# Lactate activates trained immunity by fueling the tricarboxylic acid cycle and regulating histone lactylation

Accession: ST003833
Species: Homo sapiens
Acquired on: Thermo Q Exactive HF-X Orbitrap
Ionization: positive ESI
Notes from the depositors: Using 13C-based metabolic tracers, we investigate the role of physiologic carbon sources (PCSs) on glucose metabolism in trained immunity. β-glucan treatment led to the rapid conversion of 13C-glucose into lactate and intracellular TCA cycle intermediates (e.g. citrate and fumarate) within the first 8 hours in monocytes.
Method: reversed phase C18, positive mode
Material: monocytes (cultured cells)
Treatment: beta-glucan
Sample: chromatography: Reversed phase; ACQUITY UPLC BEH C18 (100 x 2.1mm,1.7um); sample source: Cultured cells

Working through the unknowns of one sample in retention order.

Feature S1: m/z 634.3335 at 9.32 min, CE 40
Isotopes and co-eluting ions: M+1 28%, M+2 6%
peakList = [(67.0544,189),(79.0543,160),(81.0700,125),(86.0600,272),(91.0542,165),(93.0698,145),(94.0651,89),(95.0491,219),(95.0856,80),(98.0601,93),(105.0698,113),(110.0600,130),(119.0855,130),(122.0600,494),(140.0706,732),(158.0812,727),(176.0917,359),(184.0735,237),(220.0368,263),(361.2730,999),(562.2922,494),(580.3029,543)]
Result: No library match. Ranked ion formulas (unconfirmed): C30H53NO11P+ 0.45. Precursor loses 3 H2O to 580.3029. Fragments with one fitting formula: 158.0812 C7H12NO3+, 140.0706 C7H10NO2+, 122.0600 C7H8NO+, 119.0855 C9H11+, 110.0600 C6H8NO+, 105.0698 C8H9+, 98.0601 C5H8NO+, 95.0856 C7H11+, 95.0491 C6H7O+, 94.0651 C6H8N+, 93.0698 C7H9+, 91.0542 C7H7+, 86.0600 C4H8NO+, 81.0700 C6H9+, 79.0543 C6H7+, 67.0544 C5H7+.

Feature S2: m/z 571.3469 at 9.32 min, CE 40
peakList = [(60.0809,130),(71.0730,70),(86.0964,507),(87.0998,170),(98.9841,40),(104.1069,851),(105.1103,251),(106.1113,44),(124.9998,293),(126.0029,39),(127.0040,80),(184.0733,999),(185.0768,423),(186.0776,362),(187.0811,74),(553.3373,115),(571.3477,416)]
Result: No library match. No confident formula. Fragments with one fitting formula: 104.1069 C5H14NO+, 86.0964 C5H12N+, 60.0809 C3H10N+. The spectrum may be mixed.

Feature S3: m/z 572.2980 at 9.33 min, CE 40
peakList = [(60.0810,165,"C3H10N+"),(61.0843,31),(71.0730,99),(86.0964,602,"C5H12N+"),(87.0998,227),(98.9840,41,"H4O4P+"),(104.1069,817,"C5H14NO+"),(105.1103,341),(106.1108,53),(107.1143,33),(124.9998,295,"C2H6O4P+"),(126.0030,49),(127.0042,112),(184.0733,999),(185.0770,261),(186.0777,340),(187.0813,112),(208.9414,34),(303.7567,34),(554.3377,62)]
Result: A weak lead: LPS 22:5, C28H46NO9P, [M+H]+. The call may need more than this one scan. Confidence 0.56. The spectrum may be mixed.

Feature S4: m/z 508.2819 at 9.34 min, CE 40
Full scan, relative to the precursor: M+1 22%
peakList = [(67.0543,85,"C5H7+"),(79.0542,90,"C6H7+"),(81.0698,61,"C6H9+"),(86.0964,200,"C5H12N+"),(91.0542,82,"C7H7+"),(95.0854,71,"C7H11+"),(98.9842,123,"H4O4P+"),(105.0698,93,"C8H9+"),(119.0854,72,"C9H11+"),(124.9998,165,"C2H6O4P+"),(129.0701,62,"C10H9+"),(131.0854,71,"C10H11+"),(155.0102,200,"C3H8O5P+"),(159.1169,57,"C12H15+"),(171.1170,69,"C13H15+"),(184.0734,999),(208.9445,86),(303.7458,77),(303.7646,62),(311.2361,79,"C22H31O+ loss of C5H12NO5P"),(354.2778,126),(508.2795,553,"C27H43NO6P+ precursor")]
Result: Likely the lipid LPE 22:6 (C27H44NO7P, [M+H-H2O]+). This ion alone may not settle the call. Confidence 0.77.

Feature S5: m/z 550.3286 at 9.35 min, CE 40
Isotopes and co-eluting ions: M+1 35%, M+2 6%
peakList = [(56.0497,22,"C3H6N+"),(67.0543,35,"C5H7+"),(71.0730,113),(79.0542,49,"C6H7+"),(81.0699,25,"C6H9+"),(86.0964,495,"C5H12N+"),(91.0542,61,"C7H7+"),(93.0699,26,"C7H9+"),(98.9842,47,"H4O4P+"),(105.0699,27,"C8H9+"),(117.0699,20,"C9H9+"),(119.0855,19),(124.9998,115,"C2H6O4P+"),(131.0855,20),(137.0000,21,"C3H6O4P+"),(163.0154,140,"C5H8O4P+"),(181.0259,18),(184.0734,76),(489.2281,21),(491.2552,44,"C27H40O6P+ loss of C3H9N"),(507.2385,102),(550.3286,999,"C30H49NO6P+ precursor")]
Result: Best ion formula, uncertain: C30H49NO6P+. Class: Glycerophospholipids. Confidence 0.64.
Possible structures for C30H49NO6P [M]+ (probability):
  0.09 CCC=CCC=CCC=CCC=CCC=CCC=CCCC(=O)OCC1COP(=O)(OCC[N+](C)(C)C)O1 (in silico)
  0.91 none of these

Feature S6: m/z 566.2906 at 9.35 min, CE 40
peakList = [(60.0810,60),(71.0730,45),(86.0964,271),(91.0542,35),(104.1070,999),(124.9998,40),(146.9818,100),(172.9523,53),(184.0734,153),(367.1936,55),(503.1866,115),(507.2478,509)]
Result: Likely multiply charged ion. This ion alone may not settle the call. Confidence 0.90. The spectrum may be mixed.

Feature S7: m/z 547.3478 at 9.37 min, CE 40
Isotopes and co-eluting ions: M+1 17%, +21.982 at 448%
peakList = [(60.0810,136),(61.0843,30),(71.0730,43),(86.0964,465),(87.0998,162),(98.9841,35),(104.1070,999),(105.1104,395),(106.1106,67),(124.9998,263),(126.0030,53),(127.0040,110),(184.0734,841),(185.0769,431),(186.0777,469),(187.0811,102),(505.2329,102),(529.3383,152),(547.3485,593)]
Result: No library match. No confident formula. Precursor loses H2O to 529.3383. Fragments with one fitting formula: 104.1070 C5H14NO+, 86.0964 C5H12N+, 60.0810 C3H10N+.

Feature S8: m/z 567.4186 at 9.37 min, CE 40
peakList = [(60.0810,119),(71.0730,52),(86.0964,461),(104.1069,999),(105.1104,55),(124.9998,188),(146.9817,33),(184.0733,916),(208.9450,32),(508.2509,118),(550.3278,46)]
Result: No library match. No confident formula. Fragments with one fitting formula: 104.1069 C5H14NO+, 86.0964 C5H12N+, 60.0810 C3H10N+. The spectrum may be mixed.

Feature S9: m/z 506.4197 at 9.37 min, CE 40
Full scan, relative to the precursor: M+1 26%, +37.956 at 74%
peakList = [(57.0337,29),(60.0809,118,"C3H10N+"),(67.0543,195,"C5H7+"),(69.0698,43,"C5H9+"),(72.0808,29),(81.0698,176,"C6H9+"),(83.0855,26),(85.0284,852,"C4H5O2+"),(91.0542,29),(93.0699,35,"C7H9+"),(95.0855,177,"C7H11+"),(105.0698,32),(109.1011,67,"C8H13+"),(123.1165,27),(146.9818,26),(184.0736,72),(303.7422,30),(303.7600,40),(506.4199,999,"C31H56NO4+ precursor")]
Result: A weak lead: CAR 24:3, C31H56NO4, [M]+. Confidence 0.57.

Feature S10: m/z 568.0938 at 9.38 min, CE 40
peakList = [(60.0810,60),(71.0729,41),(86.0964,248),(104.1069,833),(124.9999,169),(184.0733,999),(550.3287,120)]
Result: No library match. Ranked ion formulas (unconfirmed): C15H28N3O16P2+ 0.45. Fragments with one fitting formula: 104.1069 C5H14NO+, 86.0964 C5H12N+, 60.0810 C3H10N+. The spectrum may be mixed.

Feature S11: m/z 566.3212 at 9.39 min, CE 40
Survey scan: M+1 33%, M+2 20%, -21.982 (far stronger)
peakList = [(86.0964,174,"C5H12N+"),(104.1070,999,"C5H14NO+"),(146.9818,106,"C2H5NaO4P+"),(507.2478,707,"C25H41NaO7P+ loss of C3H9N"),(566.3205,230,"C28H50NNaO7P+ precursor")]
Result: A weak lead: LPC 20:4, C28H50NO7P, [M+Na]+. Confidence 0.55.

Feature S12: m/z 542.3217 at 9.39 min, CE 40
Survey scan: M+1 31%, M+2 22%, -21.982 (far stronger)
peakList = [(60.0810,35),(67.0543,40,"C5H7+"),(71.0730,32),(81.0699,50,"C6H9+"),(86.0964,208,"C5H12N+"),(95.0855,32),(104.1069,999,"C5H14NO+"),(146.9817,146,"C2H5NaO4P+"),(337.2730,36),(483.2476,601,"C23H41NaO7P+ loss of C3H9N"),(542.3215,244,"C26H50NNaO7P+ precursor")]
Result: Ion C26H50NNaO7P+, likely [M+Na]+ of C26H50NO7P; structure open. Class: Glycerophospholipids. Confidence 0.97.

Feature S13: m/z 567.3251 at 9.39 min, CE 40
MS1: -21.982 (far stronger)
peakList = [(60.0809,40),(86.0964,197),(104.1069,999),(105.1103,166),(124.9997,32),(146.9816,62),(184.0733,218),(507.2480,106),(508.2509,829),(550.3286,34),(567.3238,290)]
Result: A weak lead: LPC 20:4, C28H50NO7P, [M+Na]+. What was isolated is the M+1 isotope of that ion. Confidence 0.51.

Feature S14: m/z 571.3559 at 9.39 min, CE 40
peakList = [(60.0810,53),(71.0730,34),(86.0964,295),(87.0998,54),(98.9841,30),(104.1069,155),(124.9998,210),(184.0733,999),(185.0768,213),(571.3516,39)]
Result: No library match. Ranked ion formulas (unconfirmed): C27H52N2NaO9+ 0.10. Fragments with one fitting formula: 104.1069 C5H14NO+, 86.0964 C5H12N+, 60.0810 C3H10N+. The spectrum may be mixed.

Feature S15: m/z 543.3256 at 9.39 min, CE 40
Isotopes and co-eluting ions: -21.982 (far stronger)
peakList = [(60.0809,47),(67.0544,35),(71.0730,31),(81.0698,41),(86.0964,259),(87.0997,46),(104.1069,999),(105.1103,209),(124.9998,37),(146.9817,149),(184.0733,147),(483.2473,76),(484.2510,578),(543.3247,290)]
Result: Likely the lipid LPC 18:2 (C26H50NO7P, [M+Na]+). What was isolated is the M+1 isotope of that ion. Confidence 0.76.

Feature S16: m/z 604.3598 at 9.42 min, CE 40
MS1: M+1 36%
peakList = [(60.0809,45,"C3H10N+"),(86.0964,222,"C5H12N+"),(104.1070,156,"C5H14NO+"),(124.9998,137,"C2H6O4P+"),(184.0733,999),(604.3598,102,"C30H55NO9P+ precursor")]
Result: Best ion formula, uncertain: C30H55NO9P+. Confidence 0.58.

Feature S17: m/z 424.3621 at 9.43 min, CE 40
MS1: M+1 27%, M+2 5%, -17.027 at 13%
peakList = [(57.0701,40),(71.0856,46,"C5H11+"),(85.0284,44,"C4H5O2+"),(86.0964,40),(89.0597,999),(98.9841,32),(104.1072,44),(107.0705,36),(124.9999,53),(133.0859,547),(151.0965,64,"C6H15O4+"),(177.1123,115),(184.0733,217),(195.1227,40),(208.9485,35),(239.1486,914,"C10H23O6+ loss of C12H27N"),(303.7458,31),(303.7626,34),(424.3627,34,"C22H50NO6+ precursor")]
Result: Likely Laureth-5, CCCCCCCCCCCCOCCOCCOCCOCCOCCO or a close isomer (C22H46O6, [M+NH4]+). Class: Organooxygen compounds. Confidence 0.75.
Possible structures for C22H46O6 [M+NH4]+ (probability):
  0.47 Laureth-5, CCCCCCCCCCCCOCCOCCOCCOCCOCCO
  0.17 CCCCCCCCCCC(C)OCCOCCOCCOCCOCCO
  0.09 CCCCCCCCCC(CC)OCCOCCOCCOCCOCCO
  0.04 CCCCCCCC(CCCC)OCCOCCOCCOCCOCCO
  0.23 none of these

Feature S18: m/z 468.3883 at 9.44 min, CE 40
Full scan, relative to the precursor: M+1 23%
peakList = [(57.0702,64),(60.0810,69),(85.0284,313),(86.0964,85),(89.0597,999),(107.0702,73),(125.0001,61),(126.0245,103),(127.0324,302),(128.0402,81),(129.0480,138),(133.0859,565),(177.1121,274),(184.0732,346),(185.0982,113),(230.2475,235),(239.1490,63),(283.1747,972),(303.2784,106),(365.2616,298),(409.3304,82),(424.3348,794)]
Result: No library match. No confident formula. Fragments with one fitting formula: 133.0859 C6H13O3+, 107.0702 C4H11O3+, 89.0597 C4H9O2+, 86.0964 C5H12N+, 85.0284 C4H5O2+, 60.0810 C3H10N+, 57.0702 C4H9+.

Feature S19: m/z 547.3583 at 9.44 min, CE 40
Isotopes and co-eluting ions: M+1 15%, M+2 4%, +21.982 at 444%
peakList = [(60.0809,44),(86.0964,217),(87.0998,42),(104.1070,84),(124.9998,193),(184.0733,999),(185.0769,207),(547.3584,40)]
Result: Likely the lipid LPC 20:3 or its isomer PC O-20:3 (C28H52NO7P, [M+H]+). What was isolated is the M+1 isotope of that ion. Confidence 0.71.

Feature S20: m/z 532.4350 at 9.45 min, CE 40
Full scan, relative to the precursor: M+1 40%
peakList = [(60.0810,114,"C3H10N+"),(67.0543,167,"C5H7+"),(69.0700,50,"C5H9+"),(79.0542,97,"C6H7+"),(81.0699,165,"C6H9+"),(85.0284,621,"C4H5O2+"),(86.0965,89,"C5H12N+"),(91.0542,58,"C7H7+"),(93.0699,97,"C7H9+"),(95.0855,130,"C7H11+"),(104.1070,131,"C5H14NO+"),(107.0855,49,"C8H11+"),(109.1012,47,"C8H13+"),(119.0856,116,"C9H11+"),(120.0887,42),(121.1011,66,"C9H13+"),(124.9999,50),(137.0458,67),(144.1020,65,"C7H14NO2+"),(184.0733,171),(303.7543,48),(532.4356,999,"C33H58NO4+ precursor")]
Result: Best ion formula, uncertain: C33H58NO4+. Confidence 0.79.

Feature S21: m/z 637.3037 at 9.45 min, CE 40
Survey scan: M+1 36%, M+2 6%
peakList = [(57.0701,154,"C4H9+"),(83.0491,271,"C5H7O+"),(86.0964,77),(91.0542,35),(104.1070,47),(119.0857,41,"C9H11+"),(141.0700,56,"C11H9+"),(147.1168,249,"C11H15+"),(151.0153,49,"C4H8O4P+"),(159.0805,42,"C11H11O+"),(175.0155,65,"C6H8O4P+"),(184.0734,228),(185.0769,36),(227.0466,62,"C10H12O4P+"),(239.0462,74,"C11H12O4P+"),(303.7569,40),(337.0229,464,"C11H15O8P2+"),(393.0854,130,"C15H23O8P2+"),(469.1183,79,"C21H27O8P2+ loss of C12H24"),(525.1797,231,"C25H35O8P2+ loss of C8H16"),(581.2418,999,"C29H43O8P2+ loss of C4H8"),(637.3047,451,"C33H51O8P2+ precursor")]
Result: Best ion formula, uncertain: C33H51O8P2+. Confidence 0.66.
Possible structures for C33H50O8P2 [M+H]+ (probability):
  0.49 CC(C)(C)c1ccc(OP2(=O)OCC3(CO2)COP(=O)(Oc2ccc(C(C)(C)C)cc2C(C)(C)C)OC3)c(C(C)(C)C)c1
  0.51 none of these

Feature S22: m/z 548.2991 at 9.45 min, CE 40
peakList = [(60.0810,39),(71.0730,31),(81.0698,37),(86.0964,297,"C5H12N+"),(87.0998,71),(91.0541,31),(104.1070,144,"C5H14NO+"),(119.0856,39),(120.9661,31),(124.9998,213,"C2H6O4P+"),(127.0040,37),(184.0733,999),(185.0767,290),(186.0776,182),(195.0031,33),(208.9440,43),(303.7489,33),(487.2208,63),(505.2323,333)]
Result: A weak lead: LPS 20:3, C26H46NO9P, [M+H]+. Confidence 0.56. The spectrum may be mixed.
